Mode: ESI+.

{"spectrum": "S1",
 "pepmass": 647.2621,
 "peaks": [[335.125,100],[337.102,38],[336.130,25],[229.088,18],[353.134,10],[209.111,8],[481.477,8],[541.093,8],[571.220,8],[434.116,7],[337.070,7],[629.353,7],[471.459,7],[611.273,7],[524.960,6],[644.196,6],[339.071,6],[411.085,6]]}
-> The ion is C38H40NaO8+. A better scan would help confirm this. Estimated probability 0.95. RT 409 s.

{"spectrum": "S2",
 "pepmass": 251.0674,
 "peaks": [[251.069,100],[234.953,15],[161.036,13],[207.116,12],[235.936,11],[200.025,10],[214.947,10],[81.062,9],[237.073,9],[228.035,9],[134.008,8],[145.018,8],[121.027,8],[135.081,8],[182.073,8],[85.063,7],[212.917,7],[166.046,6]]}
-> The ion is C14H12NaO3+. Another ion of the same compound would help confirm this. RT 409 s.

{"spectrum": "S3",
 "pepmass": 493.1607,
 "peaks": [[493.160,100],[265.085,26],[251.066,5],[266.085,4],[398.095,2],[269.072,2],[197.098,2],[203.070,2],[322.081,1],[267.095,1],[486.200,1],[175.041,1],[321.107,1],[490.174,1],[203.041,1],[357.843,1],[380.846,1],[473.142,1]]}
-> Ion C29H26NaO6+, likely [M+Na]+ of C29H26O6; structure open. A better scan would help confirm this. Estimated probability 0.76. RT 412 s.

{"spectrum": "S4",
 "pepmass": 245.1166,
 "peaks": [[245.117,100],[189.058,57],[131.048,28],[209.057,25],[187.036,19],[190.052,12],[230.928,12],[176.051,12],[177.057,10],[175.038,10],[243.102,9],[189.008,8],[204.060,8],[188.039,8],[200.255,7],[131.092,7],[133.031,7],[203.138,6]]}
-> Ion formula probably C15H17O3+. RT 412 s.

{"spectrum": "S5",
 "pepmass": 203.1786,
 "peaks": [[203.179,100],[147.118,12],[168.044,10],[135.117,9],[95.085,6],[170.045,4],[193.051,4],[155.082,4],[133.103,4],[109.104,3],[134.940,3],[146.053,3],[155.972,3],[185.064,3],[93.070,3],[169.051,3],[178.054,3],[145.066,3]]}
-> Ion formula probably C15H23+. RT 413 s.

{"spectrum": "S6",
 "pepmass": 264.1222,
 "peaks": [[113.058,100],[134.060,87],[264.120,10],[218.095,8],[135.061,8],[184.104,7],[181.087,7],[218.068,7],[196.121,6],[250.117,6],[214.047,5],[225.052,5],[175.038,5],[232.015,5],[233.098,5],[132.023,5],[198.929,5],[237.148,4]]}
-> Ion C14H18NO4+, likely [M+H]+ of C14H17NO4; structure open. A better scan would help confirm this. Estimated probability 0.73. RT 414 s.

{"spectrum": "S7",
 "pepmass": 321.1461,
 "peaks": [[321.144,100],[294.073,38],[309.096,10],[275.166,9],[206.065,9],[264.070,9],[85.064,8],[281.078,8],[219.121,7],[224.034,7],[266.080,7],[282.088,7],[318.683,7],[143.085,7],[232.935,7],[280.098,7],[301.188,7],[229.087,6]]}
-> The ion is C19H22NaO3+. Another ion of the same compound would help confirm this. RT 416 s.

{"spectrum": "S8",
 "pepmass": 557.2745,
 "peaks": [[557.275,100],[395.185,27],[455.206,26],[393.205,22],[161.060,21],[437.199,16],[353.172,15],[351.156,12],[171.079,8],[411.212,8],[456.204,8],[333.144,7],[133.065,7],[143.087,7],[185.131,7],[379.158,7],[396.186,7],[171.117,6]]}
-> Ion formula probably C31H41O9+. Estimated probability 0.57. RT 417 s.

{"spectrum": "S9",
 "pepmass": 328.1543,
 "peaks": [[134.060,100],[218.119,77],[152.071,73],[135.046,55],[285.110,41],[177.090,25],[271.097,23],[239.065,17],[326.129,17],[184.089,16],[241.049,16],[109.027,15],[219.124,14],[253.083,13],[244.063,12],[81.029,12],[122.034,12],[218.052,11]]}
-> Ion C19H22NO4+, likely [M+H]+ of C19H21NO4; structure open. Estimated probability 0.82. RT 419 s.

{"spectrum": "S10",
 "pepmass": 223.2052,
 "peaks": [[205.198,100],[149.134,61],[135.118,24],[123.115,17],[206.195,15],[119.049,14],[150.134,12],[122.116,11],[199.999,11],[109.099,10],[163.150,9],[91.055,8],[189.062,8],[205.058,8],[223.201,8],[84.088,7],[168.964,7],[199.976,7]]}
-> The ion is C15H27O+. A better scan would help confirm this. RT 419 s.

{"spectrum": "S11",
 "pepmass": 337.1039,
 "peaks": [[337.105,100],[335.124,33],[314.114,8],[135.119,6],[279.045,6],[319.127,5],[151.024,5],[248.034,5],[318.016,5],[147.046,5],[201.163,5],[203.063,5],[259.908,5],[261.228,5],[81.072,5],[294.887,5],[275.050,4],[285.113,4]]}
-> Ion formula probably C20H17O5+. A better scan would help confirm this. RT 421 s.

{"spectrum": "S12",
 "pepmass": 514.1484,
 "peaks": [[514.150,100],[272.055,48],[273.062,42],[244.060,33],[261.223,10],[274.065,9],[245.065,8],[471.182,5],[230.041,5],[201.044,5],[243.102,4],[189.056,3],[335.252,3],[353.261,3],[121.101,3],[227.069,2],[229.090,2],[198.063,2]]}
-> Ion formula probably C29H24NO8+. Estimated probability 0.61. RT 422 s.
Possible structures for C29H23NO8 [M+H]+ (probability): COc1ccc2ccc(=O)oc2c1C=CC1(C)COc2c(ccc3c(=O)c4c(O)cc(O)cc4n(C)c23)O1 (in silico), p=0.12; something else, p=0.88

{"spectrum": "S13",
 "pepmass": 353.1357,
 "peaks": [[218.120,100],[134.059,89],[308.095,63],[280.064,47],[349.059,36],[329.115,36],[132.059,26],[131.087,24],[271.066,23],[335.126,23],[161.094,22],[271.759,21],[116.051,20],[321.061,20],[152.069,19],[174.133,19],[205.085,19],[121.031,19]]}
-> Ion formula probably C21H21O5+. A better scan would help confirm this. Much of the strong signal is not assigned to this ion. RT 424 s.

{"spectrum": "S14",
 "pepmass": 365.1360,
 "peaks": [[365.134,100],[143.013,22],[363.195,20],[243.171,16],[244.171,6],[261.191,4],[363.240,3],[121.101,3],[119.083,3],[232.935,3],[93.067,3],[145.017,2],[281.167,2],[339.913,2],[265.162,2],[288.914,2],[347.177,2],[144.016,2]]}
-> The ion is C20H22NaO5+. Another ion of the same compound would help confirm this. RT 425 s.

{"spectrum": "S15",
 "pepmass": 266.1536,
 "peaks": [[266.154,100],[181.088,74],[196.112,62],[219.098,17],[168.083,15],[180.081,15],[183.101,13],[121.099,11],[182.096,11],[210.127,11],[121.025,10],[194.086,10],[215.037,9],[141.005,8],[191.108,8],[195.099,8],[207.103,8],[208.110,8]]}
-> Ion C18H20NO+, likely [M+H]+ of C18H19NO; structure open. Estimated probability 0.82. RT 425 s.
Possible structures for C18H19NO [M+H]+ (probability): CCCC(=O)N1c2c(-c3ccccc3)cc(C)c(C)c21, p=0.13; 5-ethyl-2-[4-(prop-2-ynoxymethyl)phenyl]aniline, C#CCOCc1ccc(-c2ccc(CC)cc2N)cc1, p=0.04; something else, p=0.83

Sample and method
Organism: Citrus sinensis
Mass spectrometer: maXis 4G
Preparation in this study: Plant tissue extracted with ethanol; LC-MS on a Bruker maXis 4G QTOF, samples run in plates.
Sample metadata: health: Non-Survivor; genotype: rootstock: 897 (Cleo x Flying Dragon Trifoliate); material: Roots; strain: Ruby Red; hlb disease rating: 3
Study: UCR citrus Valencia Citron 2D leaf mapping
